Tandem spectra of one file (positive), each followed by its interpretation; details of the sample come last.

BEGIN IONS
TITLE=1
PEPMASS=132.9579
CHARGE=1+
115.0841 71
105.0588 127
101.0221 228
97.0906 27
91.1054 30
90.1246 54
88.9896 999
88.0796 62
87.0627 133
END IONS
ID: Likely inorganic or metal-containing ion. A better scan would help confirm this. Estimated probability 0.67. Retention 7.8 min.

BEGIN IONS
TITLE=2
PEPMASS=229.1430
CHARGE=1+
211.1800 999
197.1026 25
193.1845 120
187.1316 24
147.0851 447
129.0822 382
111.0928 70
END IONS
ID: Tentative composition C12H21O4+. A better scan would help confirm this. Much of the strong signal is not assigned to this ion. Retention 7.8 min.

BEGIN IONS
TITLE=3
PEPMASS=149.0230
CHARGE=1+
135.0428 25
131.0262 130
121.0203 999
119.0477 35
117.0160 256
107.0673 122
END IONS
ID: Tentative composition C8H5O3+. A better scan would help confirm this. Much of the strong signal is not assigned to this ion. Retention 7.8 min.

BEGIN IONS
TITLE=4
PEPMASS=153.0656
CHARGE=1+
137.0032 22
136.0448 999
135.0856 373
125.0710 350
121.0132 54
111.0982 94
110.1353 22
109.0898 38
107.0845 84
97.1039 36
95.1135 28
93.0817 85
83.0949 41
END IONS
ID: Likely formula C7H8N2O2 ([M+H]+, ion C7H9N2O2+). Much of the strong signal is not assigned to this ion. Retention 7.8 min.

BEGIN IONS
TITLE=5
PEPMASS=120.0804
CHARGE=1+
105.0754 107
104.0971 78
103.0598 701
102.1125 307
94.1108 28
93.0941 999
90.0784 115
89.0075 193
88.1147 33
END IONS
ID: Tentative composition C8H10N+. A better scan would help confirm this. Much of the strong signal is not assigned to this ion. Retention 7.9 min.

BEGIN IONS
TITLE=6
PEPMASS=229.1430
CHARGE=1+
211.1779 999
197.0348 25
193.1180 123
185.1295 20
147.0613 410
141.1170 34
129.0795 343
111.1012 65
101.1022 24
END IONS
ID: Tentative composition C12H21O4+. A better scan would help confirm this. Much of the strong signal is not assigned to this ion. Retention 7.8 min.

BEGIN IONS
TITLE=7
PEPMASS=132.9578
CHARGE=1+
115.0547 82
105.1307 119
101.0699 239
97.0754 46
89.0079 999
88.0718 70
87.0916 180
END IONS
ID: Likely inorganic or metal-containing ion. A better scan would help confirm this. Estimated probability 0.72. Retention 7.9 min.

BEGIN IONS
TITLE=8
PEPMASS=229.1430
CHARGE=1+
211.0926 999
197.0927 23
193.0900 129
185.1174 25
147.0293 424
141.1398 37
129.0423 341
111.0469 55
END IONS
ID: Tentative composition C12H21O4+. A better scan would help confirm this. Much of the strong signal is not assigned to this ion. Retention 7.9 min.

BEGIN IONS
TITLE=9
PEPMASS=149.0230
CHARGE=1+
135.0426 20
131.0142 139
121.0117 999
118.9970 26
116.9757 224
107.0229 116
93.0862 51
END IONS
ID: Tentative composition C8H5O3+. A better scan would help confirm this. Much of the strong signal is not assigned to this ion. Retention 7.8 min.

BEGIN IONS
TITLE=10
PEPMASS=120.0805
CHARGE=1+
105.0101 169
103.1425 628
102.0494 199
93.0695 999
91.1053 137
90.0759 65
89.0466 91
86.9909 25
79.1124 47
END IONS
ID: Tentative composition C8H10N+. Much of the strong signal is not assigned to this ion. Retention 7.9 min.

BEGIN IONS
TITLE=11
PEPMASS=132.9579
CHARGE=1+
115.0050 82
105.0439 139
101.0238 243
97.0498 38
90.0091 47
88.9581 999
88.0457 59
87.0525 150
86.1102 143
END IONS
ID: Likely inorganic or metal-containing ion. A better scan would help confirm this. Estimated probability 0.67. Retention 7.9 min.

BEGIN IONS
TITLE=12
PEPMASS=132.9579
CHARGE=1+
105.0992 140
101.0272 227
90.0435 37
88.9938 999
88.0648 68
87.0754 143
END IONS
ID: Likely inorganic or metal-containing ion. A better scan would help confirm this. Estimated probability 0.67. Retention 7.8 min.

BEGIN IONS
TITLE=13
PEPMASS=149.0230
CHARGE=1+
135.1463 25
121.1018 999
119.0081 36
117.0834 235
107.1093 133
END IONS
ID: Tentative composition C8H5O3+. A better scan would help confirm this. Much of the strong signal is not assigned to this ion. Retention 7.8 min.

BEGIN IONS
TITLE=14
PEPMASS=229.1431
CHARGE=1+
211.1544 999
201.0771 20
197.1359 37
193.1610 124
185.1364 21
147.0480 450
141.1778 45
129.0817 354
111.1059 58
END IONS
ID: Tentative composition C12H21O4+. A better scan would help confirm this. Much of the strong signal is not assigned to this ion. Retention 7.9 min.

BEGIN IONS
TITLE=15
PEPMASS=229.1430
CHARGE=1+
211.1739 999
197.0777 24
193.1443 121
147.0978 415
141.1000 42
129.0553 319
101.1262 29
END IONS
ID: Tentative composition C12H21O4+. A better scan would help confirm this. Much of the strong signal is not assigned to this ion. Retention 7.8 min.

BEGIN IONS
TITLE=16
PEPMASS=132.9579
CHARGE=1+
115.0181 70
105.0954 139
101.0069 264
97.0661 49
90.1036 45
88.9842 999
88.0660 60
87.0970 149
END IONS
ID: Likely inorganic or metal-containing ion. A better scan would help confirm this. Estimated probability 0.67. Retention 7.8 min.

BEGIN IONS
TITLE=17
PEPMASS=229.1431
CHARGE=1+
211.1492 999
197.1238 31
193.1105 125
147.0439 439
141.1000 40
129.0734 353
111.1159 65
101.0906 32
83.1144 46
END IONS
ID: Ion formula C12H21O4+; adduct and structure open. A better scan would help confirm this. Much of the strong signal is not assigned to this ion. Retention 7.8 min.

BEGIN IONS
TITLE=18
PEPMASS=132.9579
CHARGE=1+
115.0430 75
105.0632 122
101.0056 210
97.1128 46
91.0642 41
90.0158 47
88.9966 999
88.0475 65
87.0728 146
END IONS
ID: Likely inorganic or metal-containing ion. A better scan would help confirm this. Estimated probability 0.68. Retention 7.9 min.

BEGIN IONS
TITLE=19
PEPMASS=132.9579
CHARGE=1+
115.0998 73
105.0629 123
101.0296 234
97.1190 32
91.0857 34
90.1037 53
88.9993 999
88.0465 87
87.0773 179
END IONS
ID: Likely inorganic or metal-containing ion. A better scan would help confirm this. Estimated probability 0.64. Retention 7.8 min.

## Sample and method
Sample origin: Homo sapiens
Instrument: LTQ Orbitrap Velos (Thermo Scientific)
Material: maternal plasma
Dataset: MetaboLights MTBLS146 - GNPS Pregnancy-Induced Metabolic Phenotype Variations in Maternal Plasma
Tags: Homo sapiens
